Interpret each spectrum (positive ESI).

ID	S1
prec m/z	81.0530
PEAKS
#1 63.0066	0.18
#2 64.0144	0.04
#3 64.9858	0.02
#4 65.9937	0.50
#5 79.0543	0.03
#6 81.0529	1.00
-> Tentative composition C5H6N+. The selected precursor is its M+1 isotope peak. Observed at 20.0 min.

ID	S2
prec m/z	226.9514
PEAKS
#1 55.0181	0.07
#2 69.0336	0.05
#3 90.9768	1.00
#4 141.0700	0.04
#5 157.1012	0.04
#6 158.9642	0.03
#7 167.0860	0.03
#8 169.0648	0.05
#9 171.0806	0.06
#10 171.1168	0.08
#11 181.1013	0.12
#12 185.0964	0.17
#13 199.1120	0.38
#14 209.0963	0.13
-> Likely salt cluster ion: C3HO4F3Na3+. (p = 0.97). Observed at 20.0 min.

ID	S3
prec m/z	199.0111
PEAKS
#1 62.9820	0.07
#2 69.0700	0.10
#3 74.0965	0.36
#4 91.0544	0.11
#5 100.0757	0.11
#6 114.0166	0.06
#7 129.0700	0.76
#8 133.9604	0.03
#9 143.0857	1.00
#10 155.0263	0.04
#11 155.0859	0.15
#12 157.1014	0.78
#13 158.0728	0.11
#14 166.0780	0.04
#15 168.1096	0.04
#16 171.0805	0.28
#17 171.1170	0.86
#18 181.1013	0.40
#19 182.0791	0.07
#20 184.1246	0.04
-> Likely nickel adduct ion: NiC4H13O5+. A better scan would help confirm this. (p = 0.72). Observed at 20.0 min.

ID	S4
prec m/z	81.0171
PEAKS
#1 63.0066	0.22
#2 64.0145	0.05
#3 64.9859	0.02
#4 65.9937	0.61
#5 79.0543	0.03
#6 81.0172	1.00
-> Mass differences fit H2O to 63.0066. Observed at 20.0 min.

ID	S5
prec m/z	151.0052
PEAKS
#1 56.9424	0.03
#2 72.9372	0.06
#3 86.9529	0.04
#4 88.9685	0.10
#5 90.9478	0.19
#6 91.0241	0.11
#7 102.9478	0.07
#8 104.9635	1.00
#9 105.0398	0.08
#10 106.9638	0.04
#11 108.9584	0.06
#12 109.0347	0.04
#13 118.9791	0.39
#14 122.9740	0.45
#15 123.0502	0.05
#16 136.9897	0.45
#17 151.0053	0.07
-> Likely iron adduct ion: FeC3H11O3+. (p = 0.97). Observed at 20.0 min.

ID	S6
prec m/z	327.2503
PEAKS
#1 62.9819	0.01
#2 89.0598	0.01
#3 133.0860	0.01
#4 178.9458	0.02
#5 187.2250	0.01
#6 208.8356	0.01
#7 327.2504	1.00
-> By mass alone: 133.0860 C6H13O3+, 89.0598 C4H9O2+. Observed at 20.0 min.

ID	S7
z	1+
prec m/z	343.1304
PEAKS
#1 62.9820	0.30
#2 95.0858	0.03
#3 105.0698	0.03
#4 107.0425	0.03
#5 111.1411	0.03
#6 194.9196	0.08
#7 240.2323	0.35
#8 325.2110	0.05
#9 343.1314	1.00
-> By mass alone: 105.0698 C8H9+, 95.0858 C7H11+. Observed at 20.0 min.

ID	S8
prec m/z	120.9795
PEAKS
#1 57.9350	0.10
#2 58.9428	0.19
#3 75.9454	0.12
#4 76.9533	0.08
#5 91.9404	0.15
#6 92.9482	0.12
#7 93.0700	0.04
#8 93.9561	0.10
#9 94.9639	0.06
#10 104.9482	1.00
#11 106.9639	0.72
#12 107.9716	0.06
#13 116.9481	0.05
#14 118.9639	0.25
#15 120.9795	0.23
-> Likely inorganic or metal-containing ion. (p = 0.80). Observed at 20.1 min.

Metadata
Acquired on: Q Exactive HF
Study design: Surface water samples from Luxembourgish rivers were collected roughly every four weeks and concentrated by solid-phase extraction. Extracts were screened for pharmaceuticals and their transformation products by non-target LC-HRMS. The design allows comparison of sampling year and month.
Sample metadata: setting: river, Luxembourg monitoring; extract: solid-phase extraction (HLB disk), acetonitrile/water 10:90; material: river surface water; method: LC-HRMS Q Exactive HF, positive mode
Title: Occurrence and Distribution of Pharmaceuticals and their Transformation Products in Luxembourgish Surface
